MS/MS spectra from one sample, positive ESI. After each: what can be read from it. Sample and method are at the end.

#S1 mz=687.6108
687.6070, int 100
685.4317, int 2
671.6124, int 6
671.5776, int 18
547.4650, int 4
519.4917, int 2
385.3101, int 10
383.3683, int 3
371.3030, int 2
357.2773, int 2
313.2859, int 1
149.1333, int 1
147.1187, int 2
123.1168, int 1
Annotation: Low-mass fragments fit 149.1333 C11H17+, 123.1168 C9H15+. No formula scored well. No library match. tR 643 s.

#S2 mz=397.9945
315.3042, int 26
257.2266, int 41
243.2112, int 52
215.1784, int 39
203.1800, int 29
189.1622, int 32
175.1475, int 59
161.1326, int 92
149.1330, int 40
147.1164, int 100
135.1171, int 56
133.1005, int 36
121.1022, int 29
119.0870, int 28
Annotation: Low-mass fragments fit 161.1326 C12H17+, 149.1330 C11H17+, 147.1164 C11H15+, 135.1171 C10H15+, 121.1022 C9H13+. No formula scored well. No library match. tR 645 s.

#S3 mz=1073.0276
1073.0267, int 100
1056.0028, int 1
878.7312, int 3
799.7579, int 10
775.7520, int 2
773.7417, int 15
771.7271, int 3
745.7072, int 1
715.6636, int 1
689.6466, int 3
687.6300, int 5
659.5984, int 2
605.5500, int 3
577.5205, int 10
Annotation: Best ion formula, uncertain: C69H134NO6+. tR 751 s.
Peak assignments: m/z 1073.0267 C69H134NO6+ precursor; m/z 1056.0028 C69H131O6+ (loss of NH3); m/z 799.7579 C53H99O4+; m/z 775.7520 C51H99O4+; m/z 773.7417 C51H97O4+; m/z 771.7271 C51H95O4+; m/z 745.7072 C49H93O4+; m/z 715.6636 C47H87O4+; m/z 689.6466 C45H85O4+; m/z 687.6300 C45H83O4+; m/z 659.5984 C43H79O4+; m/z 605.5500 C39H73O4+

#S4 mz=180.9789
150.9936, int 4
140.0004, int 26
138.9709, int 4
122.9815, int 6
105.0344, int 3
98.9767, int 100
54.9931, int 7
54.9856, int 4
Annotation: Reads as inorganic or metal-containing ion. tR 768 s.

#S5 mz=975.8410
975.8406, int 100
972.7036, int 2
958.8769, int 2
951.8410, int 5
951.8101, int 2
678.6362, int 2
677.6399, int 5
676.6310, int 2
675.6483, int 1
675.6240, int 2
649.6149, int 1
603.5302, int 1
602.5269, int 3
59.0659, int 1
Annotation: Best ion formula, uncertain: C62H112NaO6+. tR 672 s.
Peak assignments: m/z 975.8406 C62H112NaO6+ precursor; m/z 678.6362 C47H82O2+•; m/z 677.6399 C42H86NaO4+; m/z 675.6483 C48H83O+; m/z 675.6240 C42H84NaO4+

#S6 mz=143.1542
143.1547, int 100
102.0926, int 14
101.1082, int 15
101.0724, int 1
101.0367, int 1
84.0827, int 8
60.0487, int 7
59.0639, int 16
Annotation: Mass differences fit C3H6 to 101.1082. Low-mass fragments fit 101.1082 C5H13N2+. No formula scored well. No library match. tR 810 s.

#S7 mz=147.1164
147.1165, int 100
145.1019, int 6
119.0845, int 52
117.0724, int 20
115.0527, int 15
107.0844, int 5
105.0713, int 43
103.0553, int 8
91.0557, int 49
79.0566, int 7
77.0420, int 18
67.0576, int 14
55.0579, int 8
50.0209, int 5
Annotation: Best ion formula, uncertain: C11H15+. This scan alone may not settle the call. tR 632 s.

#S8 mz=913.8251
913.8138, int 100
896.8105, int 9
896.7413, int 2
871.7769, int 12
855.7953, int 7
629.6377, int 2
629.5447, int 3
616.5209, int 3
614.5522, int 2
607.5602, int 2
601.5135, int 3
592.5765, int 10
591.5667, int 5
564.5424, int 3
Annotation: Best ion formula, uncertain: C59H109O6+. tR 653 s.

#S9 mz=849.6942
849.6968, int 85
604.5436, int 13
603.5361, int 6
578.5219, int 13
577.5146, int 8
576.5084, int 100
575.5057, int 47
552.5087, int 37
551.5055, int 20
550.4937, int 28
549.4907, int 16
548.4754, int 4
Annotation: Best ion formula, uncertain: C53H94NaO6+. tR 673 s.
Peak assignments: m/z 849.6968 C53H94NaO6+ precursor; m/z 549.4907 C35H65O4+

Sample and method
Source given for the study: Homo sapiens/Rattus norvegicus
Sample: method: QTOF positive mode
Data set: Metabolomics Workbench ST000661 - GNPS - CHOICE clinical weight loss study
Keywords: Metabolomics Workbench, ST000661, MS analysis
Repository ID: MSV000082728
